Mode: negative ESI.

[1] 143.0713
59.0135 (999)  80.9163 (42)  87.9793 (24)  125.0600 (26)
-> Ion C7H11O3-, likely [M-H]- of C7H12O3; structure open. Estimated probability 0.75. The spectrum may be mixed. Elutes at 550 s. Collision energy 35.

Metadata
Organism or sample type: Vibrio cholerae
Instrument: Thermo Fusion Orbitrap
Material: bacterial cells
Strain: N16961 background
Method: hilic neg
Run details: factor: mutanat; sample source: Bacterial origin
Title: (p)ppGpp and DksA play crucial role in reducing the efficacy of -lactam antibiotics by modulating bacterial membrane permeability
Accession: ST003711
